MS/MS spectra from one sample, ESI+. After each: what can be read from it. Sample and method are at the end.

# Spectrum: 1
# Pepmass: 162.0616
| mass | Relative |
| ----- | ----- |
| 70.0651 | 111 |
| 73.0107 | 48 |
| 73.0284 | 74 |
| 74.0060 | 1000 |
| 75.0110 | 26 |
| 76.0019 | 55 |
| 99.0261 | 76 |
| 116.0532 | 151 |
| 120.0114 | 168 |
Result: C6H12NO2S+; most likely C6H11NO2S as [M+H]+. No structure assigned. (p = 0.88). RT 0.3 min.
Assigned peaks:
- 70.0651 C4H8N+
- 73.0107 C3H5S+
- 73.0284 C3H5O2+
- 74.0060 C2H4NS+
- 99.0261 C5H7S+
- 116.0532 C5H10NS+
- 120.0114 C3H6NO2S+

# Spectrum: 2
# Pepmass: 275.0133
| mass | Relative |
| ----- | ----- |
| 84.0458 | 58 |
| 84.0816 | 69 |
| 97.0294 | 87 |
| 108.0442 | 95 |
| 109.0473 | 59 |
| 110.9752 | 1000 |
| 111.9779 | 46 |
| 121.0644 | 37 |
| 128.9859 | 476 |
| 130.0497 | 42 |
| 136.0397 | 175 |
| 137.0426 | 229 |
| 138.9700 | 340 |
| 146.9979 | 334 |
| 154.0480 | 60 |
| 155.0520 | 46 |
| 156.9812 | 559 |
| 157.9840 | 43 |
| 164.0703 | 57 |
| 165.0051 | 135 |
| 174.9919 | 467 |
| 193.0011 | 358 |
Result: Reads as inorganic or metal-containing ion. (p = 0.80). RT 0.3 min.

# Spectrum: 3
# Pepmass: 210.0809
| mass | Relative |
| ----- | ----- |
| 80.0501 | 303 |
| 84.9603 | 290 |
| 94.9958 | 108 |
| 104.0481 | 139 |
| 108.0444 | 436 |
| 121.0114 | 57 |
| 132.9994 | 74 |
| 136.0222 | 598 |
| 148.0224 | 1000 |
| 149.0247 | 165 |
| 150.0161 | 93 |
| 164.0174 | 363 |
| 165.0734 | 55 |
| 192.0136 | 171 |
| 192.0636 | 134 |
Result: Best ion formula, uncertain: C7H16NO4S+. The call may need more than this one scan. Some main peaks are unassigned, so the spectrum may be mixed. RT 2.8 min.

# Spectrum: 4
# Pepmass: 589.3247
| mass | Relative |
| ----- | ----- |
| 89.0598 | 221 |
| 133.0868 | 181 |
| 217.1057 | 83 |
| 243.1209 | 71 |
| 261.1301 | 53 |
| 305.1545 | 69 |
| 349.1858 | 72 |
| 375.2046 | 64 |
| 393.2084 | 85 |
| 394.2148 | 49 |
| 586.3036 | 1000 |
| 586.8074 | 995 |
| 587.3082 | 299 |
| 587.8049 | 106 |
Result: Best ion formula, uncertain: C28H46N4NaO8+. Another ion of the same compound would help confirm this. RT 3.7 min.

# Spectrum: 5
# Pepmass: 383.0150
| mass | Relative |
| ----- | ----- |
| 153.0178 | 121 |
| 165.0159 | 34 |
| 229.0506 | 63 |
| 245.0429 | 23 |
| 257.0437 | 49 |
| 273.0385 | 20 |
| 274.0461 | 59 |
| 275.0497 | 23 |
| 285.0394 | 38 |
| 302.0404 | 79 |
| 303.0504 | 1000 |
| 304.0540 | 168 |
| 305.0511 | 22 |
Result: C15H12O10P+; most likely C15H11O10P as [M+H]+. No structure assigned. (p = 0.87). RT 3.9 min.
Ranked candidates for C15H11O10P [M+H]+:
- O=c1c(O)c(-c2ccc(OP(=O)(O)O)c(O)c2)oc2cc(O)cc(O)c12 (8%)
- quercetin-3'-o-phosphate, O=c1c(O)c(-c2ccc(O)c(OP(=O)(O)O)c2)oc2cc(O)cc(O)c12 (4%)
- something else (88%)
Assigned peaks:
- 153.0178 C7H5O4+
- 229.0506 C13H9O4+
- 257.0437 C14H9O5+
- 303.0504 C15H11O7+

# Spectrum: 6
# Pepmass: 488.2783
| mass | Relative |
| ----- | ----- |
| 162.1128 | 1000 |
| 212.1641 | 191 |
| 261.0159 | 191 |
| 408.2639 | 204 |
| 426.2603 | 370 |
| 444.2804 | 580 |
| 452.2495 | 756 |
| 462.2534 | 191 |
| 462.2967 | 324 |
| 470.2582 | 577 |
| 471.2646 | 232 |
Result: [M+K]+ of C26H43NO5; best candidate, uncertain: Glycoursodeoxycholic acid, CC(CCC(=O)NCC(=O)O)C1CCC2C3C(O)CC4CC(O)CCC4(C)C3CCC12C. Another ion of the same compound would help confirm this. (p = 0.53). RT 5.3 min.
Assigned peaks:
- 162.1128 C7H16NO3+
- 212.1641 C12H22NO2+
- 408.2639 C25H39KNO+
- 444.2804 C25H43KNO3+
- 452.2495 C26H39KNO3+

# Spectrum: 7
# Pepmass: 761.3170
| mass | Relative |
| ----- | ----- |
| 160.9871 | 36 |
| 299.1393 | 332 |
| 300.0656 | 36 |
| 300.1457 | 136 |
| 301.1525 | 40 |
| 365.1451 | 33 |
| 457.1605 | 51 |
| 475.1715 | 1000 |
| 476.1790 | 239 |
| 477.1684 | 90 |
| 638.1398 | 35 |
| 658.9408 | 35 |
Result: Best ion formula, uncertain: C39H45N4O12+. (p = 0.69). RT 5.6 min.
Ranked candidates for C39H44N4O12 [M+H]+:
- Bilirubin glucuronide, C=CC1=C(C)C(=Cc2[nH]c(Cc3[nH]c(C=C4NC(=O)C(C)=C4C=C)c(C)c3CCC(=O)O)c(CCC(=O)OC3OC(C(=O)O)C(O)C(O)C3O)c2C)NC1=O (30%)
- mono(glucosyluronic acid)bilirubin, C=CC1=C(C)C(=Cc2[nH]c(Cc3[nH]c(C=C4NC(=O)C(C)=C4C=C)c(C)c3CCC(=O)OC3OC(C(=O)O)C(O)C(O)C3O)c(CCC(=O)O)c2C)NC1=O (12%)
- C=CC1=C(C)C(=Cc2[nH]c(Cc3[nH]c(C=C4NC(=O)C(C)=C4C=C)c(C)c3CCC(=O)O)c(CCC(=O)OC3C(O)OC(C(=O)O)C(O)C3O)c2C)NC1=O (8%)
- something else (50%)

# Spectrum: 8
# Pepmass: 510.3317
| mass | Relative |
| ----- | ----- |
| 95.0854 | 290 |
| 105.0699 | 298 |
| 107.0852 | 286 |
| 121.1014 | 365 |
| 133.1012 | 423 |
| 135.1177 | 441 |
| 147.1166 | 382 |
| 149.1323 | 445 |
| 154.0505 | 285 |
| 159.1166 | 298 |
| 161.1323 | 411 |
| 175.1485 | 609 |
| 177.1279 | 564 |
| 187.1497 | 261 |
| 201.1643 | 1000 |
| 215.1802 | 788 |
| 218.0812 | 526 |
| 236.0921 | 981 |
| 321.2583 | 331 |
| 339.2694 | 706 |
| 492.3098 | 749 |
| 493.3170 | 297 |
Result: Best ion formula, uncertain: C28H48NO5S+. (p = 0.70). RT 6.1 min.
Assigned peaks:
- 95.0854 C7H11+
- 105.0699 C8H9+
- 107.0852 C8H11+
- 121.1014 C9H13+
- 133.1012 C10H13+
- 135.1177 C10H15+
- 147.1166 C11H15+
- 149.1323 C11H17+
- 159.1166 C12H15+
- 161.1323 C12H17+
- 187.1497 C11H23S+
- 492.3098 C28H46NO4S+

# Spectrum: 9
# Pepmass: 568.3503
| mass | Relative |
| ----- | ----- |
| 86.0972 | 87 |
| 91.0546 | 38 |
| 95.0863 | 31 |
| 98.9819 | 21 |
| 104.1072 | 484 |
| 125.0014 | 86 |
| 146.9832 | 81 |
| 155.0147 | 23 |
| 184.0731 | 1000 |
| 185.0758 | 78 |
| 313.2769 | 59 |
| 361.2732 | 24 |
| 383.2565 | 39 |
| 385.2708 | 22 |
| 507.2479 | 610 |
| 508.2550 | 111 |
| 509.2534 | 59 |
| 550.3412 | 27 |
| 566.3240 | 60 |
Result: Probably LPC 22:6, C30H50NO7P, as [M+H]+. (p = 0.84). RT 6.3 min.
Assigned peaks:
- 86.0972 C5H12N+
- 104.1072 C5H14NO+
- 146.9832 C4H4O4P+

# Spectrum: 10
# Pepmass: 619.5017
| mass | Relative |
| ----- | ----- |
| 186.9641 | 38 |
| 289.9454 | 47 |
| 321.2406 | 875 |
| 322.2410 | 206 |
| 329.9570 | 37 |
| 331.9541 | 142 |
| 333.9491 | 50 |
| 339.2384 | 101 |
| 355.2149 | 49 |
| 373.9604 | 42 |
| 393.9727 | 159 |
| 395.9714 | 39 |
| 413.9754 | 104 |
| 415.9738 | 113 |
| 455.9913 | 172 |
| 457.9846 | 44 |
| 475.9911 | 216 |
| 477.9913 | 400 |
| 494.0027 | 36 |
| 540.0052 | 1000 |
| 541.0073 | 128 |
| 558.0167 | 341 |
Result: The ion is C36H68NaO6+. Some main peaks are unassigned, so the spectrum may be mixed. RT 6.8 min.

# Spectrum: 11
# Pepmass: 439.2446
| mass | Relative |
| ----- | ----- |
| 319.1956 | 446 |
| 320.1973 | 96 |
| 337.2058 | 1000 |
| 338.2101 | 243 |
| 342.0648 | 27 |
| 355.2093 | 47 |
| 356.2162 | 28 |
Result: Best ion formula, uncertain: C25H36NaO5+. Another ion of the same compound would help confirm this. Some main peaks are unassigned, so the spectrum may be mixed. RT 7.5 min.

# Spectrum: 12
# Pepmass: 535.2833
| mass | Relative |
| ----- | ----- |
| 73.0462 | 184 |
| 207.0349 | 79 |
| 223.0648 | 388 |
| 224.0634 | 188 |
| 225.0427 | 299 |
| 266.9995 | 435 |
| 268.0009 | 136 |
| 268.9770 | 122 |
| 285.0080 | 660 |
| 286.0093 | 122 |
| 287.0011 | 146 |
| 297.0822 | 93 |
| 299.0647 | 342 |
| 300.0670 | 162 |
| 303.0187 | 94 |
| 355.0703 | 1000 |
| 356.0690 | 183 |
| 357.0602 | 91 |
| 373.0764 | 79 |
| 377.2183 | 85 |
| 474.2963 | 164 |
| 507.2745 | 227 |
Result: Reads as siloxane background ion. (p = 0.95). RT 8.4 min.

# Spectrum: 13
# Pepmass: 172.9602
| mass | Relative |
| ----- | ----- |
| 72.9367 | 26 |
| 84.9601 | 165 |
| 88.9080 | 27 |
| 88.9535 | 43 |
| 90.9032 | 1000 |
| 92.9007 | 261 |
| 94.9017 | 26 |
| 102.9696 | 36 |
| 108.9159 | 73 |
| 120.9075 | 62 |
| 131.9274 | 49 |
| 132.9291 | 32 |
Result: Reads as inorganic or metal-containing ion. (p = 0.80). RT 12.2 min.

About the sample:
Species: Homo sapiens
Acquired on: maXis
Study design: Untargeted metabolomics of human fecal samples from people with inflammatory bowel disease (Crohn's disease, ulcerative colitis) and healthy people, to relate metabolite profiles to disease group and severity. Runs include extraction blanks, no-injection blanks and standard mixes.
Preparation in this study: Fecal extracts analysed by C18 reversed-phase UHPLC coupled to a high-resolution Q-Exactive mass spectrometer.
Sample metadata: material: feces; clinical group: ulcerative colitis
Data set: IBD Severity Part 2 Human Samples
